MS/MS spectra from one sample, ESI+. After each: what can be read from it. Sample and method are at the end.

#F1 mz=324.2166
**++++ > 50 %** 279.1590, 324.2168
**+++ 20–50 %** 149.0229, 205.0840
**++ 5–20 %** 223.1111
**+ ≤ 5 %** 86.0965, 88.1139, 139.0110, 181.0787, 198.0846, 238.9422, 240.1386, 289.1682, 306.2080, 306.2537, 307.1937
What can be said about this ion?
Ion formula probably C18H30NO4+. The call may need more than this one scan. Confidence 0.74. RT 410 s.
Ranked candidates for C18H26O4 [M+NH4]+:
  Dipentyl phthalate, CCCCCOC(=O)c1ccccc1C(=O)OCCCCC: 0.24
  none of these: 0.76
Fragment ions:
  149.0229 C8H5O3+
  240.1386 C16H18NO+ (loss of C2H12O3)
  279.1590 C16H23O4+ (loss of C2H7N)
  306.2080 C18H28NO3+ (loss of H2O)
  324.2168 C18H30NO4+ (precursor)

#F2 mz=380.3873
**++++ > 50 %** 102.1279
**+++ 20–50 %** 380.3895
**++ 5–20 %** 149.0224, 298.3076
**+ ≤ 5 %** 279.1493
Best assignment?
Fragments with one fitting formula: 102.1279 C6H16N+. Tentative formulas, best first: C25H50NO+, score 0.40. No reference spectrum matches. RT 324 s.

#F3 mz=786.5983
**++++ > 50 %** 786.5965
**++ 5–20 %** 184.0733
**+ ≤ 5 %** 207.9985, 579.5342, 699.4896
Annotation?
Ion formula probably C44H85NO8P+. This scan alone may not settle the call. Confidence 0.87. RT 408 s.
Fragment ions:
  184.0733 C5H15NO4P+
  579.5342 C37H71O4+
  786.5965 C44H85NO8P+ (precursor)

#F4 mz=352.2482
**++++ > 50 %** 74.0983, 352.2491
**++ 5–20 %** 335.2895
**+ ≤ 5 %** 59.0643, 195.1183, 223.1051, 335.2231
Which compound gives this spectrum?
Composition C20H34NO4+; not identified further. This scan alone may not settle the call. RT 155 s.

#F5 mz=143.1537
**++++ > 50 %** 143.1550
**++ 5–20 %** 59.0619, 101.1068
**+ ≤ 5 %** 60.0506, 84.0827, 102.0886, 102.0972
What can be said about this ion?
C8H19N2+; most likely C8H18N2 as [M+H]+. No structure assigned. RT 404 s.

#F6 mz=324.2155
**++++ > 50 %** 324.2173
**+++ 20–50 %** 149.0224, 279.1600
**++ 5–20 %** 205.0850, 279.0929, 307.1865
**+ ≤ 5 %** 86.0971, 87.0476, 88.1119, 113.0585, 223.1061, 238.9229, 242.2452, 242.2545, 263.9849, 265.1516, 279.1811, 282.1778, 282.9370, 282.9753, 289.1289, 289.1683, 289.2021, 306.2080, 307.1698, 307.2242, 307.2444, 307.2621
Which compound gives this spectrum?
Ion formula probably C18H30NO4+. This scan alone may not settle the call. Confidence 0.75. RT 181 s.
Fragment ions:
  88.1119 C5H14N+
  149.0224 C8H5O3+
  279.1600 C16H23O4+ (loss of C2H7N)
  324.2173 C18H30NO4+ (precursor)

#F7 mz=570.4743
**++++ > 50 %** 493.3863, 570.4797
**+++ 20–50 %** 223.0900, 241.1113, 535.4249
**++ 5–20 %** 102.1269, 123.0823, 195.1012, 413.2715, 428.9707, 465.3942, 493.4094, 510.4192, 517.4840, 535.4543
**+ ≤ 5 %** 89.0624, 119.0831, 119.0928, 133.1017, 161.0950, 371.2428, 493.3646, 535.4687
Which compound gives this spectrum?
Fragments with one fitting formula: 133.1017 C10H13+, 102.1269 C6H16N+. No confident formula. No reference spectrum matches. RT 364 s.

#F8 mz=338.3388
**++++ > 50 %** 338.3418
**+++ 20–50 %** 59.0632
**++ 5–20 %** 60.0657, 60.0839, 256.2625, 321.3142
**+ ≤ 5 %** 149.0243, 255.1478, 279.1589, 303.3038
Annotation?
Composition C22H44NO+; not identified further. RT 229 s.

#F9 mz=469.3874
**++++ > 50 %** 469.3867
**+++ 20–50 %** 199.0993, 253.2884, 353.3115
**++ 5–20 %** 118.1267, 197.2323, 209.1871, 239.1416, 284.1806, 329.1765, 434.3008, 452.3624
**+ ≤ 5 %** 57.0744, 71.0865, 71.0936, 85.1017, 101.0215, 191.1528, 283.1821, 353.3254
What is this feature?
Composition C28H53O5+; not identified further. This ion alone may not settle the call. RT 347 s.

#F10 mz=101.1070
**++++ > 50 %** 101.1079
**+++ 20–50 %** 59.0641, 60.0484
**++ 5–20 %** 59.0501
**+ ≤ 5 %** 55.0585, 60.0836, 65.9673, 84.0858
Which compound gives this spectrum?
C5H13N2+; most likely C5H12N2 as [M+H]+. No structure assigned. RT 417 s.

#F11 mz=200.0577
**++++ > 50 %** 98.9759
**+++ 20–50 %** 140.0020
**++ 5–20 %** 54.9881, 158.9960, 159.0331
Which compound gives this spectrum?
Probably not a sample metabolite as such: calcium adduct ion, CaC7H14NO3+. Confidence 0.58. RT 390 s.

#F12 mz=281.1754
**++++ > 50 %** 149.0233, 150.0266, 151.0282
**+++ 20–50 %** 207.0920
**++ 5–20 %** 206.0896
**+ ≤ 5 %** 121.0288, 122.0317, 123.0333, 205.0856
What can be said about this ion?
Ion formula probably C16H25O4+. The call may need more than this one scan. Much of the strong signal is not assigned to this ion. RT 284 s.

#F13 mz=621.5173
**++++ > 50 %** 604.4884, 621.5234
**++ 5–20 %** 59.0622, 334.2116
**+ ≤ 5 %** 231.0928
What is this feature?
Neutral losses: NH3 to 604.4884. Tentative formulas, best first: C32H69N4O7+, score 0.08. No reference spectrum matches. RT 404 s.

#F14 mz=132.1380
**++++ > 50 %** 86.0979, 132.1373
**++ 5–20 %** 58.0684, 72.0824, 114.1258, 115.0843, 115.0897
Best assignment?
Ion formula probably C7H18NO+. This scan alone may not settle the call. RT 404 s.

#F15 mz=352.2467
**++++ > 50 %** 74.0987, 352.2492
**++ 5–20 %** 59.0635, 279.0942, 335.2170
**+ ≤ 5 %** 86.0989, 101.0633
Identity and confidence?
Composition C20H34NO4+; not identified further. This scan alone may not settle the call. RT 397 s.

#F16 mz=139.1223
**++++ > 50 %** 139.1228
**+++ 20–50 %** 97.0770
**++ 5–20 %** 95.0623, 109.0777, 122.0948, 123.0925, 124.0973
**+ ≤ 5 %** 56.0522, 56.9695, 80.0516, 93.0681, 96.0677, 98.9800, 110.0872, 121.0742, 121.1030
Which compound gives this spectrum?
Ion formula probably C8H15N2+. The call may need more than this one scan. RT 188 s.

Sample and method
Material: lipid standards
Method: positive mode QTOF
Run type: standard
Project: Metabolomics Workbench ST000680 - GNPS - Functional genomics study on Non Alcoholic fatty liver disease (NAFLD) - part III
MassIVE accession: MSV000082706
